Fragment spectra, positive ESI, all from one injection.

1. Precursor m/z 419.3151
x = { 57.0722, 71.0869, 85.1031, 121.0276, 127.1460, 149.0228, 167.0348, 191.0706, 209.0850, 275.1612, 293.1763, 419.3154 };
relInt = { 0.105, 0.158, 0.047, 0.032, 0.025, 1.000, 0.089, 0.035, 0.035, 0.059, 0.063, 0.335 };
Candidate ion formulas, none certain: C26H43O4+ 0.71. The first would be C26H42O4 as [M+H]+. If C26H43O4+: peaks explained: 293.1763 C17H25O4+, 167.0348 C8H7O4+, 149.0228 C8H5O3+. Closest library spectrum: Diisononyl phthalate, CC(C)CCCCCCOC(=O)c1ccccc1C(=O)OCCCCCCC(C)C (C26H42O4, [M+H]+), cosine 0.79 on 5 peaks; too weak to name it. RT 4.8 min.

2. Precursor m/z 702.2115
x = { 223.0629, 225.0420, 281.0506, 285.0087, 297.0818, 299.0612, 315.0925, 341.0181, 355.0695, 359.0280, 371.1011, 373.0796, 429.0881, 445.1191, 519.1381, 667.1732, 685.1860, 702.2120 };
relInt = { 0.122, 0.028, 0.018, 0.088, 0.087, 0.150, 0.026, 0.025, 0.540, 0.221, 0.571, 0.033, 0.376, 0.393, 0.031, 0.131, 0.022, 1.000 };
Reads as siloxane background ion. RT 4.7 min.

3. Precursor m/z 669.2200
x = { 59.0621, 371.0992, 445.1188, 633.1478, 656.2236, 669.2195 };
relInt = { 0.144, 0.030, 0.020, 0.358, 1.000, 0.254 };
Reads as siloxane background ion. A better scan would help confirm this. RT 4.0 min.

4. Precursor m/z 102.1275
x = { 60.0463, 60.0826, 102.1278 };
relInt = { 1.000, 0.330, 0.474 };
Ion formula probably C6H16N+. Some main peaks are unassigned, so the spectrum may be mixed. RT 4.5 min.

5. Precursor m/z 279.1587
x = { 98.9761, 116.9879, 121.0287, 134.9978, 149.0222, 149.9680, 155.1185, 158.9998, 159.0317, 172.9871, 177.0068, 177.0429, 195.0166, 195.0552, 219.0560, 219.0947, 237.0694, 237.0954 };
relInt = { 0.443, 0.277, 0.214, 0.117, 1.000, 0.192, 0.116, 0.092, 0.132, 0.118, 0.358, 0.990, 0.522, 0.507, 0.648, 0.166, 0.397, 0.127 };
C16H23O4+; most likely C16H22O4 as [M+H]+. No structure assigned. Some main peaks are unassigned, so the spectrum may be mixed. RT 4.4 min.

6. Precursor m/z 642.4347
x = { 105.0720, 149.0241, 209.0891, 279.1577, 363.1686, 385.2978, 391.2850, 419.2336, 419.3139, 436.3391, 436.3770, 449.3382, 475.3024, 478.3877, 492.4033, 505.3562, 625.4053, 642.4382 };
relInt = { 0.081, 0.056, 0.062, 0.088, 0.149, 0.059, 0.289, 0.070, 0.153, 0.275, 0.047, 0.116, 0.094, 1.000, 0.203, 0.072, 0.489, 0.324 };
Candidate ion formulas, none certain: C38H60NO7+ 0.80. The first would be C38H56O7 as [M+NH4]+. If C38H60NO7+: fragment formulas: 625.4053 C38H57O7+, 492.4033 C30H54NO4+, 478.3877 C29H52NO4+, 475.3024 C28H43O6+, 449.3382 C31H45O2+, 436.3770 C27H50NO3+, 419.3139 C26H43O4+, 391.2850 C24H39O4+, 279.1577 C16H23O4+, 149.0241 C8H5O3+. RT 5.0 min.

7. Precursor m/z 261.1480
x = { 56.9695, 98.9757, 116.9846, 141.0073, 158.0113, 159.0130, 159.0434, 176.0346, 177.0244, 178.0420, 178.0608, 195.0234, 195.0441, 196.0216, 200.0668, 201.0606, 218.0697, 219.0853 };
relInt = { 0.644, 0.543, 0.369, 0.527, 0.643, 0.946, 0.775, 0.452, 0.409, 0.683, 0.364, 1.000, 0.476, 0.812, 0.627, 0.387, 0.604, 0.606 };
Ion formula probably C16H21O3+. A better scan would help confirm this. RT 4.1 min.

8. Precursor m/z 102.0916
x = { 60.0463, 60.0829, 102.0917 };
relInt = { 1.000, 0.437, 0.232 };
Ion formula probably C5H12NO+. Some main peaks are unassigned, so the spectrum may be mixed. RT 5.1 min.

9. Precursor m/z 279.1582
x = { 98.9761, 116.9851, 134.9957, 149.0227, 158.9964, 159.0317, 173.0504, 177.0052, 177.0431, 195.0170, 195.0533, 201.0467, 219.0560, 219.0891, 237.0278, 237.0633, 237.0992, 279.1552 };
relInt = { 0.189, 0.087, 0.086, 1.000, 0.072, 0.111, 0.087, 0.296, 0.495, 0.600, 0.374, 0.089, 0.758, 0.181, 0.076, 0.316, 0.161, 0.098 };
C16H23O4+; most likely C16H22O4 as [M+H]+. No structure assigned. Some main peaks are unassigned, so the spectrum may be mixed. RT 5.1 min.

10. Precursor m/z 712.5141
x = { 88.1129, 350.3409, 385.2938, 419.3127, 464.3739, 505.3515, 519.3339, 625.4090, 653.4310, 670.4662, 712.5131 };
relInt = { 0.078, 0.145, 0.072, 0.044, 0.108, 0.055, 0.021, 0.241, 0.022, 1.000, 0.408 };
Precursor loses C3H6 to 670.4662. Candidate ion formulas, none certain: C43H70NO7+ 0.61. The first would be C43H69NO7 as [M+H]+. If C43H70NO7+: peaks explained: 670.4662 C40H64NO7+, 625.4090 C38H57O7+, 505.3515 C30H49O6+, 464.3739 C28H50NO4+, 419.3127 C26H43O4+, 385.2938 C22H41O5+, 350.3409 C23H44NO+, 88.1129 C5H14N+. RT 5.0 min.

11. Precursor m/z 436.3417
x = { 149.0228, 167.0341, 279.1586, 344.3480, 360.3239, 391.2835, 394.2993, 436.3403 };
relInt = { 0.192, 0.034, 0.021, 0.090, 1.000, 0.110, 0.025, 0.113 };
Ion formula probably C26H46NO4+. Class: Benzene and substituted derivatives. RT 4.5 min.
Fragment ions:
436.3403 C26H46NO4+ (precursor)
391.2835 C24H39O4+
360.3239 C24H42NO+
149.0228 C8H5O3+

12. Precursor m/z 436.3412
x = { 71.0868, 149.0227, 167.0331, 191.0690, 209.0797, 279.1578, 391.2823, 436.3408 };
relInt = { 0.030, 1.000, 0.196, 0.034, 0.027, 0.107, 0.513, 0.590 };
C26H46NO4+; most likely C26H42O4 as [M+NH4]+. No structure assigned. Class: Benzene and substituted derivatives. A better scan would help confirm this. RT 4.2 min.
Fragment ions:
436.3408 C26H46NO4+ (precursor)
391.2823 C24H39O4+
279.1578 C16H23O4+
167.0331 C8H7O4+
149.0227 C8H5O3+

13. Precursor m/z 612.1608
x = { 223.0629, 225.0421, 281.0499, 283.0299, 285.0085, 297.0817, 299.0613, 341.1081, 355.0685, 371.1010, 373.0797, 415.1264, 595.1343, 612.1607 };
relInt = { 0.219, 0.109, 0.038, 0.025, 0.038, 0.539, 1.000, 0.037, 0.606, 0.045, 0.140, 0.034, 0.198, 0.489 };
Reads as siloxane background ion. RT 5.3 min.

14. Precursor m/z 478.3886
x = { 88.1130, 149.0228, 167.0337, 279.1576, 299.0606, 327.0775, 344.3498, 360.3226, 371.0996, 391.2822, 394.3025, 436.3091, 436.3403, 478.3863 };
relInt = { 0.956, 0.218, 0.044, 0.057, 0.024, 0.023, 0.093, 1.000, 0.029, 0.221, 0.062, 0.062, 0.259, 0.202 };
Ion formula probably C29H52NO4+. RT 4.6 min.
Fragment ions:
478.3863 C29H52NO4+ (precursor)
436.3403 C26H46NO4+
391.2822 C24H39O4+
344.3498 C21H46NO2+
279.1576 C16H23O4+
167.0337 C8H7O4+
149.0228 C8H5O3+
88.1130 C5H14N+

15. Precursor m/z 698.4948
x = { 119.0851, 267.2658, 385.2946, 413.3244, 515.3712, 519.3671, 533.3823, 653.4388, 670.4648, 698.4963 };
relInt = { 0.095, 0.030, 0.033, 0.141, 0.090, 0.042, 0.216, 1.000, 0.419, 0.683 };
Precursor loses C2H4 to 670.4648, C2H7N to 653.4388. Fragments with one fitting formula: 119.0851 C9H11+. Candidate ion formulas, none certain: C42H68NO7+ 0.12. RT 5.5 min.

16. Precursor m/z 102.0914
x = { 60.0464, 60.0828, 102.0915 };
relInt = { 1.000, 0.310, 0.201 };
Ion formula probably C5H12NO+. Some main peaks are unassigned, so the spectrum may be mixed. RT 4.3 min.

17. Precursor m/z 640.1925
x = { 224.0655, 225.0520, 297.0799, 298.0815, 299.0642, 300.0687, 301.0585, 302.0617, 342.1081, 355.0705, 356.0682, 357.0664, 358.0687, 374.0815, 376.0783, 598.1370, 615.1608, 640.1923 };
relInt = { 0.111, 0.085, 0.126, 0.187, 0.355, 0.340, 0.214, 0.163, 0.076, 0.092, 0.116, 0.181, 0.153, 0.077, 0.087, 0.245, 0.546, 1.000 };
Reads as siloxane background ion. A better scan would help confirm this. RT 5.4 min.

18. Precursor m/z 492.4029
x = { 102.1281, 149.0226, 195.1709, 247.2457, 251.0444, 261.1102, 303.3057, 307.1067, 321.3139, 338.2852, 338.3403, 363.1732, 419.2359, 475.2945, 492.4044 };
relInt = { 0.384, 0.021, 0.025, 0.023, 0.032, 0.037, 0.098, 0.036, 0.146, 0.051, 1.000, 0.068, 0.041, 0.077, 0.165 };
Ion formula probably C30H54NO4+. A better scan would help confirm this. RT 4.5 min.
Fragment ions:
492.4044 C30H54NO4+ (precursor)
338.3403 C22H44NO+
321.3139 C22H41O+
303.3057 C22H39+
102.1281 C6H16N+

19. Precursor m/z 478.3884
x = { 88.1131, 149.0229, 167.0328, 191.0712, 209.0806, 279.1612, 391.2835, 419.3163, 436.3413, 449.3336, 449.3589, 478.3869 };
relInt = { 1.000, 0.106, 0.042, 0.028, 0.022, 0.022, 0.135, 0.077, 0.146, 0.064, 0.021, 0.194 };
Ion formula probably C29H52NO4+. RT 5.0 min.
Fragment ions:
478.3869 C29H52NO4+ (precursor)
436.3413 C26H46NO4+
419.3163 C26H43O4+
391.2835 C24H39O4+
167.0328 C8H7O4+
149.0229 C8H5O3+
88.1131 C5H14N+

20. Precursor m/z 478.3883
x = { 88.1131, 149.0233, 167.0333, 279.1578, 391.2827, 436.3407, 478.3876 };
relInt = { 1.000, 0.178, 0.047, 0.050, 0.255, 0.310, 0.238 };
Ion formula probably C29H52NO4+. RT 4.2 min.

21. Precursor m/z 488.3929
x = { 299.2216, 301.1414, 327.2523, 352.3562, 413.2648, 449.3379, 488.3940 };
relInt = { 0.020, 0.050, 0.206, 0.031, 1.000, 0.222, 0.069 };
Ion formula probably C27H54NO6+. Some main peaks are unassigned, so the spectrum may be mixed. RT 5.2 min.

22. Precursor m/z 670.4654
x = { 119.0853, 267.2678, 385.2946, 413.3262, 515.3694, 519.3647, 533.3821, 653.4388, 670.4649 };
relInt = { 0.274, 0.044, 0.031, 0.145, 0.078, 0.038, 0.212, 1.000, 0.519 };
C40H64NO7+; most likely C40H60O7 as [M+NH4]+. No structure assigned. RT 5.5 min.
Possible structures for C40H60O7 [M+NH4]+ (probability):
CCCCCCCCCCCCCCCCCC(=O)OCC(O)C1OC(c2ccc(C)cc2)OC2COC(c3ccc(C)cc3)OC21 (0.30)
CCCCCCCCCCCCCCCCCC(=O)OCC(O)C1OC(c2ccc(C)c(C)c2)OC2COC(c3ccccc3)OC21 (in silico) (0.03)
CCCCCCCCCCCCCCCC(=O)OCC(O)C1OC(c2ccc(CC)cc2)OC2COC(c3ccc(CC)cc3)OC21 (in silico) (0.03)
not listed (0.64)
Fragment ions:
670.4649 C40H64NO7+ (precursor)
653.4388 C40H61O7+
533.3821 C32H53O6+
515.3694 C32H51O5+
413.3262 C24H45O5+
267.2678 C18H35O+
119.0853 C9H11+

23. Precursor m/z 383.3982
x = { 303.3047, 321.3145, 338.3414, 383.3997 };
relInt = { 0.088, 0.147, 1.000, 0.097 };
Ion formula probably C24H51N2O+. RT 4.7 min.
Fragment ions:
383.3997 C24H51N2O+ (precursor)
338.3414 C22H44NO+

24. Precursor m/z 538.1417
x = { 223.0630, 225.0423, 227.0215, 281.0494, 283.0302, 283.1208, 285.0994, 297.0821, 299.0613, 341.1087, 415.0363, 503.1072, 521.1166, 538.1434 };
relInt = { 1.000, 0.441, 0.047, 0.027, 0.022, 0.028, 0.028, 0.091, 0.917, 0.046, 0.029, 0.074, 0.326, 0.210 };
Reads as siloxane background ion. RT 4.4 min.

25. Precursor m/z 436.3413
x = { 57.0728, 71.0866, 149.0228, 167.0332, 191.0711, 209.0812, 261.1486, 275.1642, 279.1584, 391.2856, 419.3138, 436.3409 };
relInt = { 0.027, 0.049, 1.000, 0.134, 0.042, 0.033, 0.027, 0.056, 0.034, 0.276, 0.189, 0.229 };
C26H46NO4+; most likely C26H42O4 as [M+NH4]+. No structure assigned. Class: Benzene and substituted derivatives. A better scan would help confirm this. RT 5.0 min.
Fragment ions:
436.3409 C26H46NO4+ (precursor)
419.3138 C26H43O4+
391.2856 C24H39O4+
191.0711 C11H11O3+
167.0332 C8H7O4+
149.0228 C8H5O3+

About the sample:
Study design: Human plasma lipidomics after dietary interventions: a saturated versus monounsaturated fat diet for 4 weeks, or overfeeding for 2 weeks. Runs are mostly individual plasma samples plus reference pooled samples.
Run type: pooled QC
Study: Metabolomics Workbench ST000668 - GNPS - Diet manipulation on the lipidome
Tags: Metabolomics Workbench, ST000668, MS analysis
